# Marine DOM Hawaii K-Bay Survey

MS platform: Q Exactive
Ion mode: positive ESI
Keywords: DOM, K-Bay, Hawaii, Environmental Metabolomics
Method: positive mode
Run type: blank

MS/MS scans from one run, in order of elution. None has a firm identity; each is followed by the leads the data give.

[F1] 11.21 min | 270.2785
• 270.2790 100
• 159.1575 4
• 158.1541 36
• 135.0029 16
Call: C17H36NO+; most likely C17H35NO as [M+H]+. No structure assigned.
Chance of each structure for C17H35NO [M+H]+: N-octylnonanamide, CCCCCCCCNC(=O)CCCCCCCC 0.12; other 0.88
Fragment ions: 270.2790: C17H36NO+ (precursor); 158.1541: C9H20NO+

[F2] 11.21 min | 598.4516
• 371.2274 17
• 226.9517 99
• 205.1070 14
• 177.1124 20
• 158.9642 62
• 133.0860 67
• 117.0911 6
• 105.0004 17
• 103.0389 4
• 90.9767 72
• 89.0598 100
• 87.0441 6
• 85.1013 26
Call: C30H64NO10+; most likely C30H60O10 as [M+NH4]+. No structure assigned.

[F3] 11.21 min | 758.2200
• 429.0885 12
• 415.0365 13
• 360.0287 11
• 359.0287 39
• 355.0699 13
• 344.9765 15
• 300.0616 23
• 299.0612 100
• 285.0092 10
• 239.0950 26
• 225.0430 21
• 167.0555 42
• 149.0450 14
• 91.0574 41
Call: Likely siloxane background ion.

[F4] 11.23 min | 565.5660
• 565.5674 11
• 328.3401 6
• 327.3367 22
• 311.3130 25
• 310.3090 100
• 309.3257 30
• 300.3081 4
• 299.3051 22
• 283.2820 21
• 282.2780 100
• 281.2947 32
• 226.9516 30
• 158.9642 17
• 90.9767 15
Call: [M+H]+ of C36H72N2O2; probably N-[2-(hexadecanoylamino)ethyl]octadecanamide, CCCCCCCCCCCCCCCCCC(=O)NCCNC(=O)CCCCCCCCCCCCCCC or a near isomer.
Chance of each structure for C36H72N2O2 [M+H]+: N-[2-(hexadecanoylamino)ethyl]octadecanamide, CCCCCCCCCCCCCCCCCC(=O)NCCNC(=O)CCCCCCCCCCCCCCC 0.72; other 0.28
Fragment ions: 565.5674: C36H73N2O2+ (precursor); 327.3367: C20H43N2O+; 310.3090: C20H40NO+; 309.3257: C20H41N2+; 299.3051: C18H39N2O+; 282.2780: C18H36NO+; 281.2947: C18H37N2+

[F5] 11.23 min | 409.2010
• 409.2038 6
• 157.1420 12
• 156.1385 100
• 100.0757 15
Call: C18H37N2O2S3+; most likely C18H36N2O2S3 as [M+H]+. No structure assigned. This scan alone may not settle the call.
Chance of each structure for C18H36N2O2S3 [M+H]+: CCCCN(CCCC)C(=S)OSOC(=S)N(CCCC)CCCC (in silico) 0.11; other 0.89
Fragment ions: 409.2038: C18H37N2O2S3+ (precursor); 156.1385: C9H18NO+; 100.0757: C5H10NO+

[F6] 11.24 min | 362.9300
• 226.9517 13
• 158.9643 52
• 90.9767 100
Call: Likely salt cluster ion: C2H9O10SNa6+.

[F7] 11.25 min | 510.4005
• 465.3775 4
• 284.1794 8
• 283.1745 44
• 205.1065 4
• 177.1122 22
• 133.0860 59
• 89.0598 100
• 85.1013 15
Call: C26H56NO8+; most likely C26H52O8 as [M+NH4]+. No structure assigned.
Fragment ions: 465.3775: C25H53O7+ (loss of CH3NO); 283.1745: C12H27O7+; 205.1065: C9H17O5+; 177.1122: C8H17O4+; 133.0860: C6H13O3+; 89.0598: C4H9O2+; 85.1013: C6H13+

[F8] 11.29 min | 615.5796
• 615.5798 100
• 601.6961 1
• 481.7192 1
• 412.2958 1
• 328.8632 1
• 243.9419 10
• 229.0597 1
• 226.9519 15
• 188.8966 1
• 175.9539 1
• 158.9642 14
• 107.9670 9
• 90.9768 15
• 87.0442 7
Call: Likely inorganic or metal-containing ion.

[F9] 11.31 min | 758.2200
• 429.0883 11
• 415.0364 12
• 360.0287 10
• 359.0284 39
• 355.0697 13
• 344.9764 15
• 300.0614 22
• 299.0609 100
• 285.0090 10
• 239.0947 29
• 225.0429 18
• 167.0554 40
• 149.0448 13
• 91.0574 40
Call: Likely siloxane background ion.

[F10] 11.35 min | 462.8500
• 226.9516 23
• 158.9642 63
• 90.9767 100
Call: Likely salt cluster ion: C4H8O10Cl2Na6K+.

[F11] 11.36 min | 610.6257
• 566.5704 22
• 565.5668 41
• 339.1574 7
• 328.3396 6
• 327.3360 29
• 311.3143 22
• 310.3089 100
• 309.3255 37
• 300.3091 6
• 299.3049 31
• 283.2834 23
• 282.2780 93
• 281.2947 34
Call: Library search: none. Formula candidates: C38H80N3O2+ (64% of fragment height). Neutral losses: C2H7N to 565.5668.

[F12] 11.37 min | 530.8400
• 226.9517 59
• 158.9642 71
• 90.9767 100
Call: Likely salt cluster ion: C5H9O12Cl2Na7K+.

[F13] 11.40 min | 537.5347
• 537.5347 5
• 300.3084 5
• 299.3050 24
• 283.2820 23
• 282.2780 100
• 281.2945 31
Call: [M+H]+ of C34H68N2O2; a weak lead is N-[2-(hexadecanoylamino)ethyl]hexadecanamide, CCCCCCCCCCCCCCCC(=O)NCCNC(=O)CCCCCCCCCCCCCCC or something close to it. Likely class: Fatty Acyls.
Chance of each structure for C34H68N2O2 [M+H]+: N-[2-(hexadecanoylamino)ethyl]hexadecanamide, CCCCCCCCCCCCCCCC(=O)NCCNC(=O)CCCCCCCCCCCCCCC 0.68; other 0.32
Fragment ions: 537.5347: C34H69N2O2+ (precursor); 299.3050: C18H39N2O+; 282.2780: C18H36NO+; 281.2945: C18H37N2+

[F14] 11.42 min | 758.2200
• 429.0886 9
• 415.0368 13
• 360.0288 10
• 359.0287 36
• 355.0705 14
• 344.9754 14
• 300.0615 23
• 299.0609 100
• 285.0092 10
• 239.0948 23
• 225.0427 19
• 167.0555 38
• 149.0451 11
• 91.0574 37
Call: Likely siloxane background ion.

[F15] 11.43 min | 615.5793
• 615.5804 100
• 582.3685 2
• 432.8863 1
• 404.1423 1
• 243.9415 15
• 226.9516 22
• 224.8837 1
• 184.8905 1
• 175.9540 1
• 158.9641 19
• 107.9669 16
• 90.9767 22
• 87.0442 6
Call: Likely inorganic or metal-containing ion.

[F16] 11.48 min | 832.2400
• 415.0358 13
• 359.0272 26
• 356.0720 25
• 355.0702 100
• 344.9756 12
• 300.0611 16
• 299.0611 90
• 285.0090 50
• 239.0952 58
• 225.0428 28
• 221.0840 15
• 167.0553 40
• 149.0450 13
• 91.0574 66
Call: Likely siloxane background ion.

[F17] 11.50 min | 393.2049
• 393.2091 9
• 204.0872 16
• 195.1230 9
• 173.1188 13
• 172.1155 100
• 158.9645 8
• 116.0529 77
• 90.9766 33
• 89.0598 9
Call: Ion formula probably C18H37N2OS3+.
Fragment ions: 393.2091: C18H37N2OS3+ (precursor); 204.0872: C9H18NS2+; 172.1155: C9H18NS+; 116.0529: C5H10NS+

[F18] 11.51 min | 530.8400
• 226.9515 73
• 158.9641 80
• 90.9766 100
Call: Likely salt cluster ion: C5H9O12Cl2Na7K+.

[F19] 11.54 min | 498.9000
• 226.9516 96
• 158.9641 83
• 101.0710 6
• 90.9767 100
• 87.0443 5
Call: Likely salt cluster ion: C7H3O10F6Na6+.

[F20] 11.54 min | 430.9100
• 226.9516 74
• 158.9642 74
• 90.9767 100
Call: Likely inorganic or metal-containing ion.

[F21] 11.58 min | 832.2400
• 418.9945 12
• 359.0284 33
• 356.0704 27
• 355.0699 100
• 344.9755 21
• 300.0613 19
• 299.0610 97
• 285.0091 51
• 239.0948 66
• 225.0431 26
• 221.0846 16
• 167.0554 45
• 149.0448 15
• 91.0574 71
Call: Likely siloxane background ion.

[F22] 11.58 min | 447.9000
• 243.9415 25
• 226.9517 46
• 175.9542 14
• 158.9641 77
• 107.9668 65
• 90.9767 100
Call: Likely inorganic or metal-containing ion.

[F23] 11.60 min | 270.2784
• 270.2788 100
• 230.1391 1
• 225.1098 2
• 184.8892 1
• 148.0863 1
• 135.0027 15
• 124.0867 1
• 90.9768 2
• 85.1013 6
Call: Composition C17H36NO+; not identified further. This scan alone may not settle the call.

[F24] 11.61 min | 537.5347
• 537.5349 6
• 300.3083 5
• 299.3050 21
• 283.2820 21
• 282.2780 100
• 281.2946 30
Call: [M+H]+ of C34H68N2O2; a weak lead is N-[2-(hexadecanoylamino)ethyl]hexadecanamide, CCCCCCCCCCCCCCCC(=O)NCCNC(=O)CCCCCCCCCCCCCCC or something close to it. Likely class: Fatty Acyls.
Chance of each structure for C34H68N2O2 [M+H]+: N-[2-(hexadecanoylamino)ethyl]hexadecanamide, CCCCCCCCCCCCCCCC(=O)NCCNC(=O)CCCCCCCCCCCCCCC 0.68; other 0.32
Fragment ions: 537.5349: C34H69N2O2+ (precursor); 299.3050: C18H39N2O+; 282.2780: C18H36NO+; 281.2946: C18H37N2+

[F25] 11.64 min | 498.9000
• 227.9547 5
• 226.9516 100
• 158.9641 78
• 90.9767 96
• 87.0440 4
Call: Likely salt cluster ion: C7H3O10F6Na6+.

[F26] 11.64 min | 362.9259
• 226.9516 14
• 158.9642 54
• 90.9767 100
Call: Likely salt cluster ion: C5H5O10Na6+.

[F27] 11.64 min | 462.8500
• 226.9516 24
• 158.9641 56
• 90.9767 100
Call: Likely salt cluster ion: C4H8O10Cl2Na6K+.

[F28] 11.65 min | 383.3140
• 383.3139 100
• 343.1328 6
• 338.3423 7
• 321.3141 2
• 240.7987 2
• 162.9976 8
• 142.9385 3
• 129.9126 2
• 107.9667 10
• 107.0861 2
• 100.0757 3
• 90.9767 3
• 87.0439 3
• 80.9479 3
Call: Ion formula probably C21H44NaO4+. This ion alone may not settle the call.

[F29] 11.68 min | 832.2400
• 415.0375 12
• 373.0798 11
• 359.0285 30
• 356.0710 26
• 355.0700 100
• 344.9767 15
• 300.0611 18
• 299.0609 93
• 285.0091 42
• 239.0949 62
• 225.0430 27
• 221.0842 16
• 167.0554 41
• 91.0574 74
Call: Likely siloxane background ion.
